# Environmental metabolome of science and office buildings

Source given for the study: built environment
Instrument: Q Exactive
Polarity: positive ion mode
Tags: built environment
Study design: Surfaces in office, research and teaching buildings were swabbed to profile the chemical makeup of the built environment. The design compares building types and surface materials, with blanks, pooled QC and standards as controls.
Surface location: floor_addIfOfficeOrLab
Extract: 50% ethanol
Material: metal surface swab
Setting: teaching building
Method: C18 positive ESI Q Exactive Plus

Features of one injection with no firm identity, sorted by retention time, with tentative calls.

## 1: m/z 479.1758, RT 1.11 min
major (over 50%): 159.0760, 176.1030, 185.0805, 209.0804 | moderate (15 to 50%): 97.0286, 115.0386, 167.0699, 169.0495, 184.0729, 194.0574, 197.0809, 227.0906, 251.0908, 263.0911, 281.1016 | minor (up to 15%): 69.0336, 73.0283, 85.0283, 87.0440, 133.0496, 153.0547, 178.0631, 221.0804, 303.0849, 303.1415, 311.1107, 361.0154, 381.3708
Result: Low-mass fragments fit 169.0495 C8H9O4+, 159.0760 C6H11N2O3+, 153.0547 C8H9O3+, 133.0496 C5H9O4+, 115.0386 C5H7O3+, 97.0286 C5H5O2+, 87.0440 C4H7O2+, 85.0283 C4H5O2+, 73.0283 C3H5O2+, 69.0336 C4H5O+. No confident formula. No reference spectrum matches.

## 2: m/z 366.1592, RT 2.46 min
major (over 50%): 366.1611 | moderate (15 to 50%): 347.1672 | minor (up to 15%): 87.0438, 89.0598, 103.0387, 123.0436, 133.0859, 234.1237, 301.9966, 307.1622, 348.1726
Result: Low-mass fragments fit 133.0859 C6H13O3+, 123.0436 C7H7O2+, 103.0387 C4H7O3+, 89.0598 C4H9O2+, 87.0438 C4H7O2+. Often a marker: 89.0598 (polyethylene glycol unit); isomers are possible. No confident formula. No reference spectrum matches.

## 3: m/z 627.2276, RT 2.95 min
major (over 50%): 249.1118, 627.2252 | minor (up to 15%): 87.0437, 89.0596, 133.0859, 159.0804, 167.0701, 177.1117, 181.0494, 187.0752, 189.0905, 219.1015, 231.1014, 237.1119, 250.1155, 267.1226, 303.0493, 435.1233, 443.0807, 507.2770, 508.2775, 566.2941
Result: Low-mass fragments fit 133.0859 C6H13O3+, 89.0596 C4H9O2+. No confident formula. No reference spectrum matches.

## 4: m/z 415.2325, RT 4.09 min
major (over 50%): 97.1011 [C7H13+], 125.0960 [C8H13O+], 189.1120 [C9H17O4+], 209.1170 [C12H17O3+] | moderate (15 to 50%): 55.0545 [C4H7+], 59.0494 [C3H7O+], 69.0335 [C4H5O+], 83.0855 [C6H11+], 89.0596 [C4H9O2+], 93.0699 [C7H9+], 95.0855 [C7H11+], 97.0648 [C6H9O+], 99.0439 [C5H7O2+], 107.0491 [C7H7O+], 107.0854 [C8H11+], 109.0645 [C7H9O+], 111.0441 [C6H7O2+], 125.0596 [C7H9O2+], 133.0857 [C6H13O3+], 153.0546 [C8H9O3+], 153.0907 [C9H13O2+], 181.0493 [C9H9O4+], 183.1376 [C11H19O2+], 211.1325 [C12H19O3+], 227.1272 [C12H19O4+], 351.2177, 361.2353, 379.2484
Result: The ion is C21H35O8+. A better scan would help confirm this. (p = 0.92)

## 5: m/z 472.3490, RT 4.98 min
major (over 50%): 89.0595 [C4H9O2+] | moderate (15 to 50%): 85.1010 [C6H13+], 133.0858 [C6H13O3+], 177.1119 [C8H17O4+], 455.3211 [C22H47O9+ loss of NH3] | minor (up to 15%): 55.0544 [C4H7+], 57.0701 [C4H9+], 59.0493 [C3H7O+], 69.0698 [C5H9+], 73.0648 [C4H9O+], 81.0698 [C6H9+], 83.0852 [C6H11+], 87.0439 [C4H7O2+], 93.0698 [C7H9+], 95.0854 [C7H11+], 97.1011 [C7H13+], 99.0440 [C5H7O2+], 107.0853 [C8H11+], 109.1012 [C8H13+], 111.0803 [C7H11O+], 117.0910 [C6H13O2+], 125.0959 [C8H13O+], 129.1272 [C8H17O+], 163.1117 [C11H15O+], 173.1534 [C10H21O2+], 189.1124 [C9H17O4+], 217.1791 [C12H25O3+], 371.2260 [C16H35O9+]
Result: C22H50NO9+; most likely C22H46O9 as [M+NH4]+. No structure assigned. (p = 0.81).
Candidates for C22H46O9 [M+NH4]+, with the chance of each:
  CCCCCCOCCOCCOCCOCCOCCOCCOCCOCCO (18%)
  CCC(C)CCOCCOCCOCCOCCOCCOCCOCCOCCO (8%)
  not listed (74%)

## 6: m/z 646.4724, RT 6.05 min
major (over 50%): 89.0596 [C4H9O2+], 133.0858 [C6H13O3+] | moderate (15 to 50%): 71.0855 [C5H11+], 177.1120 [C8H17O4+], 227.1274 [C12H19O4+] | minor (up to 15%): 57.0701 [C4H9+], 59.0494 [C3H7O+], 73.0650 [C4H9O+], 81.0699 [C6H9+], 83.0855 [C6H11+], 85.1011 [C6H13+], 87.0439 [C4H7O2+], 95.0855 [C7H11+], 97.1012 [C7H13+], 100.1119, 107.0853 [C8H11+], 109.1010 [C8H13+], 117.0906 [C6H13O2+], 123.0800, 125.0959 [C8H13O+], 130.0862, 131.0703 [C6H11O3+], 134.0889, 175.0963 [C8H15O4+], 189.1121 [C9H17O4+], 441.2492, 503.3055 [C22H47O12+], 611.3350
Result: Tentative composition C31H68NO12+. (p = 0.79)

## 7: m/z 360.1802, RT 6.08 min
major (over 50%): 57.0701 [C4H9+], 101.0960 [C6H13O+], 106.0498 [C3H8NO3+], 261.0651 | moderate (15 to 50%): 55.0545 [C4H7+], 60.0446 [C2H6NO+], 83.0854 [C6H11+], 160.9763 | minor (up to 15%): 59.0494 [C3H7O+], 69.0700 [C5H9+], 81.0698 [C6H9+], 88.0392 [C3H6NO2+], 88.0756 [C4H10NO+], 93.0698 [C7H9+], 95.0854 [C7H11+], 98.9841, 107.0854 [C8H11+], 109.1011 [C8H13+], 121.1008 [C9H13+], 125.0960 [C8H13O+], 142.1225 [C8H16NO+], 149.0594 [C9H9O2+], 149.1326 [C11H17+], 186.9920, 205.0025, 262.0692, 298.3103, 342.2631
Result: Tentative composition C20H26NO5+. (p = 0.60)

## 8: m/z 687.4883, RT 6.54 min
major (over 50%): 89.0596 [C4H9O2+], 213.1846 [C13H25O2+] | moderate (15 to 50%): 57.0701 [C4H9+], 71.0855 [C5H11+], 85.1011 [C6H13+], 133.0858 [C6H13O3+] | minor (up to 15%): 59.0494, 73.0647 [C4H9O+], 81.0699, 83.0854 [C6H11+], 87.0440 [C4H7O2+], 95.0854 [C7H11+], 97.1011, 99.1168, 107.0703, 107.0853 [C8H11+], 109.1009, 117.0908 [C6H13O2+], 125.0958, 130.0861, 131.0701, 141.1636, 177.1120 [C8H17O4+], 203.1055, 227.1266, 229.2165, 255.1371 [C17H19O2+], 481.2932
Result: C34H71O13+; most likely C34H70O13 as [M+H]+. No structure assigned. (p = 0.90).
Candidates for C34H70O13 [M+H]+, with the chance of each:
  CCCCCCCCCCOCCOCCOCCOCCOCCOCCOCCOCCOCCOCCOCCOCCO (48%)
  not listed (52%)

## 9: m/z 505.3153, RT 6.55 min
major (over 50%): 505.3144 [C29H45O7+ precursor] | minor (up to 15%): 55.0546 [C4H7+], 57.0702 [C4H9+], 59.0494 [C3H7O+], 67.0540 [C5H7+], 69.0700 [C5H9+], 71.0856 [C5H11+], 81.0698 [C6H9+], 83.0856 [C6H11+], 85.0642 [C5H9O+], 89.0596, 93.0699 [C7H9+], 95.0854 [C7H11+], 97.1006 [C7H13+], 99.0803 [C6H11O+], 107.0854 [C8H11+], 109.1011 [C8H13+], 111.0797 [C7H11O+], 121.1012 [C9H13+], 125.0961 [C8H13O+], 133.0856, 147.1157 [C11H15+], 167.1054, 227.1269 [C12H19O4+], 245.1359, 446.3171, 447.3141, 469.3190
Result: Tentative composition C29H45O7+. (p = 0.81)

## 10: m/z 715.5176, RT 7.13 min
major (over 50%): 89.0596 [C4H9O2+], 133.0858 [C6H13O3+] | moderate (15 to 50%): 177.1119 [C8H17O4+] | minor (up to 15%): 57.0701 [C4H9+], 59.0493 [C3H7O+], 67.0544, 71.0855 [C5H11+], 73.0647, 81.0698, 83.0854, 85.1011 [C6H13+], 87.0439 [C4H7O2+], 90.0630, 95.0854, 97.1010 [C7H13+], 107.0702, 107.0852, 109.1012, 117.0909, 125.0960 [C8H13O+], 130.0861, 131.0702 [C6H11O3+], 134.0890, 175.0965, 189.1122, 221.1377, 227.1273 [C12H19O4+], 455.3737
Result: C36H75O13+; most likely C36H74O13 as [M+H]+. No structure assigned. (p = 0.87).
Candidates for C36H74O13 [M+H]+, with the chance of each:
  CCCCCCCCCCCCOCCOCCOCCOCCOCCOCCOCCOCCOCCOCCOCCOCCO (30%)
  not listed (70%)

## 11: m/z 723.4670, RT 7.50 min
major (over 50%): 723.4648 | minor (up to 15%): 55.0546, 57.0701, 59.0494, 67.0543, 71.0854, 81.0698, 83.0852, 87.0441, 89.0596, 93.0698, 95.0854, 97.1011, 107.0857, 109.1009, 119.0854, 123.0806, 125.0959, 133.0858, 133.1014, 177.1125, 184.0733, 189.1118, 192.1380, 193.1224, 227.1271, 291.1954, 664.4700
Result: Ranked ion formulas (unconfirmed): C40H67O11+ (score 0.81, explains 96%). If right, neutral C40H66O11, [M+H]+. Assuming C40H67O11+: peaks explained: 291.1954 C18H27O3+, 227.1271 C12H19O4+, 193.1224 C12H17O2+, 189.1118 C9H17O4+, 133.1014 C10H13+, 125.0959 C8H13O+, 123.0806 C8H11O+, 119.0854 C9H11+, 109.1009 C8H13+, 107.0857 C8H11+, 97.1011 C7H13+, 95.0854 C7H11+, 93.0698 C7H9+, 87.0441 C4H7O2+, 83.0852 C6H11+, 81.0698 C6H9+, 71.0854 C5H11+, 67.0543 C5H7+, 59.0494 C3H7O+, 57.0701 C4H9+, 55.0546 C4H7+. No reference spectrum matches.

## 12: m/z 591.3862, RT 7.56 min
major (over 50%): 591.3870 [C29H60KO9+ precursor] | minor (up to 15%): 57.0701 [C4H9+], 59.0493 [C3H7O+], 67.0543 [C5H7+], 81.0696 [C6H9+], 83.0855 [C6H11+], 87.0440 [C4H7O2+], 89.0595 [C4H9O2+], 93.0697 [C7H9+], 95.0854 [C7H11+], 105.0334 [C7H5O+], 107.0853 [C8H11+], 109.1010 [C8H13+], 121.1010 [C9H13+], 123.0799 [C8H11O+], 125.0958 [C8H13O+], 130.0863, 133.0858 [C6H13O3+], 133.1014 [C10H13+], 163.0752 [C10H11O2+], 164.0789, 177.1120 [C8H17O4+], 532.3900, 551.3320
Result: Tentatively CCCCCCCCCCCCCOCCOCCOCCOCCOCCOCCOCCOCCO or a related isomer (C29H60O9, [M+K]+). Likely class: Organooxygen compounds. This ion alone may not settle the call. (p = 0.51)

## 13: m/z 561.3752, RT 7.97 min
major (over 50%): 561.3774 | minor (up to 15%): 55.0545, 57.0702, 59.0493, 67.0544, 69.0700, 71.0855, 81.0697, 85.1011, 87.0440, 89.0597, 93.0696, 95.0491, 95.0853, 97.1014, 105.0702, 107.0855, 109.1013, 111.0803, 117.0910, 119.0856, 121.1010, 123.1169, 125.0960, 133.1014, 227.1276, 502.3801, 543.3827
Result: Low-mass fragments fit 133.1014 C10H13+, 125.0960 C8H13O+, 123.1169 C9H15+, 121.1010 C9H13+, 119.0856 C9H11+, 117.0910 C6H13O2+, 111.0803 C7H11O+, 109.1013 C8H13+, 107.0855 C8H11+, 105.0702 C8H9+, 97.1014 C7H13+, 95.0853 C7H11+, 95.0491 C6H7O+, 93.0696 C7H9+, 89.0597 C4H9O2+, 87.0440 C4H7O2+, 85.1011 C6H13+, 81.0697 C6H9+, 71.0855 C5H11+, 69.0700 C5H9+, 67.0544 C5H7+, 59.0493 C3H7O+, 57.0702 C4H9+, 55.0545 C4H7+. Often a marker: 89.0597 (polyethylene glycol unit); isomers are possible. Ranked ion formulas (unconfirmed): C31H54NaO7+ (score 0.14, explains 95%). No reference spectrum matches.

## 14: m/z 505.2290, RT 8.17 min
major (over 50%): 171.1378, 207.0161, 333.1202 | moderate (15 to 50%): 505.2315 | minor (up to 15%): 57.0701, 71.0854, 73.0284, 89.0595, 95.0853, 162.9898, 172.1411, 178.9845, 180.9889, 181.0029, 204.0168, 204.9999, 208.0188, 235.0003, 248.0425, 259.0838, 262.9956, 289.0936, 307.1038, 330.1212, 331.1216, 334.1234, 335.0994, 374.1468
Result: Low-mass fragments fit 171.1378 C10H19O2+, 57.0701 C4H9+. No confident formula. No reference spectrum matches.

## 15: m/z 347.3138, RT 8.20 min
major (over 50%): 89.0596 | moderate (15 to 50%): 57.0702 [C4H9+], 71.0856 [C5H11+], 85.1011 [C6H13+], 133.0858, 151.0963 [C6H15O4+] | minor (up to 15%): 59.0494, 69.0698 [C5H9+], 70.0408, 70.0445, 73.0648, 81.0698 [C6H9+], 83.0854 [C6H11+], 87.0437, 91.0545, 95.0853 [C7H11+], 97.1011 [C7H13+], 99.1172, 107.0700 [C4H11O3+], 109.1011, 111.1165, 119.0856, 121.1011, 130.0863, 147.1163, 149.1324, 159.1170, 174.1276
Result: Tentatively 2-[2-(2-tetradecoxyethoxy)ethoxy]ethanol, CCCCCCCCCCCCCCOCCOCCOCCO or a related isomer (C20H42O4, [M+H]+). Likely class: Organooxygen compounds. (p = 0.70).
Candidates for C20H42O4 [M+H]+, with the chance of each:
  2-[2-(2-tetradecoxyethoxy)ethoxy]ethanol, CCCCCCCCCCCCCCOCCOCCOCCO (70%)
  not listed (30%)

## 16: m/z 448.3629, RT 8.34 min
major (over 50%): 57.0701 [C4H9+], 71.0855 [C5H11+], 85.1012 [C6H13+], 89.0596, 171.1378 [C10H19O2+] | moderate (15 to 50%): 59.0493 [C3H7O+], 67.0544 [C5H7+], 69.0700 [C5H9+], 70.0213, 81.0698 [C6H9+], 83.0855 [C6H11+], 93.0699 [C7H9+], 95.0855 [C7H11+], 107.0856 [C8H11+], 109.1010 [C8H13+], 121.1010 [C9H13+], 123.1166 [C9H15+], 133.0859, 133.1009 [C10H13+], 283.2625 [C18H35O2+] | minor (up to 15%): 55.0545 [C4H7+], 97.1014 [C7H13+], 135.1165 [C10H15+], 147.1169 [C11H15+], 149.1321 [C11H17+], 159.1168 [C12H15+], 185.1321 [C14H17+], 411.3610
Result: Tentative composition C24H50NO6+. This ion alone may not settle the call. (p = 0.81)

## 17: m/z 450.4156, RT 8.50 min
major (over 50%): 89.0596, 283.2627 | moderate (15 to 50%): 57.0701 [C4H9+], 71.0855 [C5H11+], 85.1010 [C6H13+], 133.0858, 141.1272 [C9H17O+] | minor (up to 15%): 67.0542 [C5H7+], 69.0699 [C5H9+], 81.0698 [C6H9+], 83.0854 [C6H11+], 90.0627, 95.0854 [C7H11+], 97.1010 [C7H13+], 98.9840, 107.0852 [C8H11+], 109.1010 [C8H13+], 119.0856 [C9H11+], 121.1011 [C9H13+], 123.1165 [C9H15+], 130.0862, 149.0238, 177.1115, 195.1224 [C8H19O5+], 239.1484, 284.2669, 405.3581 [C23H49O5+ loss of C2H7N], 450.4198 [C25H56NO5+ precursor]
Result: Tentatively 2-[2-[2-(2-heptadecoxyethoxy)ethoxy]ethoxy]ethanol, CCCCCCCCCCCCCCCCCOCCOCCOCCOCCO or a related isomer (C25H52O5, [M+NH4]+). (p = 0.60).
Candidates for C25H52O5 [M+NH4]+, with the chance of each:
  2-[2-[2-(2-heptadecoxyethoxy)ethoxy]ethoxy]ethanol, CCCCCCCCCCCCCCCCCOCCOCCOCCOCCO (60%)
  not listed (40%)

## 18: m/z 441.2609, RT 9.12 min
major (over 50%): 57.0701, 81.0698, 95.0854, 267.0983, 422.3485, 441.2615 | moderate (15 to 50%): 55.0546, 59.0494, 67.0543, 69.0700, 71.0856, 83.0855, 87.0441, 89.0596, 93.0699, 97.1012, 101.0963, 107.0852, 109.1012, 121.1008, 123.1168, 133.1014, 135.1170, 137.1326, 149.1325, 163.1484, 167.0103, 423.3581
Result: Ranked ion formulas (unconfirmed): C20H42O8P+ (score 0.73, explains 94%); C25H38NaO5+ (score 0.08, explains 94%). If right, neutral C20H41O8P, [M+H]+. Assuming C20H42O8P+: fragments: 267.0983 C10H20O6P+, 167.0103 C4H8O5P+, 163.1484 C12H19+, 149.1325 C11H17+, 137.1326 C10H17+, 135.1170 C10H15+, 133.1014 C10H13+, 123.1168 C9H15+, 121.1008 C9H13+, 109.1012 C8H13+, 107.0852 C8H11+, 101.0963 C6H13O+, 97.1012 C7H13+, 95.0854 C7H11+, 93.0699 C7H9+, 89.0596 C4H9O2+, 87.0441 C4H7O2+, 83.0855 C6H11+, 81.0698 C6H9+, 71.0856 C5H11+, 69.0700 C5H9+, 67.0543 C5H7+, 59.0494 C3H7O+, 57.0701 C4H9+, 55.0546 C4H7+. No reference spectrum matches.

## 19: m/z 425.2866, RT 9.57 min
major (over 50%): 425.2867 [C22H42NaO6+ precursor] | minor (up to 15%): 51.0322, 57.0701 [C4H9+], 59.0494 [C3H7O+], 67.0543 [C5H7+], 69.0701 [C5H9+], 71.0855 [C5H11+], 81.0699 [C6H9+], 83.0856 [C6H11+], 85.1012 [C6H13+], 89.0598, 95.0855 [C7H11+], 101.0597 [C5H9O2+], 109.1010 [C8H13+], 117.0908 [C6H13O2+], 133.0857, 147.1166 [C11H15+], 161.9701, 201.7985, 210.1844, 249.1456 [C13H22NaO3+], 284.8091
Result: Tentatively Span 40, CCCCCCCCCCCCCCCC(=O)OCC(O)C1OCC(O)C1O or a related isomer (C22H42O6, [M+Na]+). A better scan would help confirm this. (p = 0.56).
Candidates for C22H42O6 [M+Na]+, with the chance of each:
  Span 40, CCCCCCCCCCCCCCCC(=O)OCC(O)C1OCC(O)C1O (56%)
  not listed (44%)
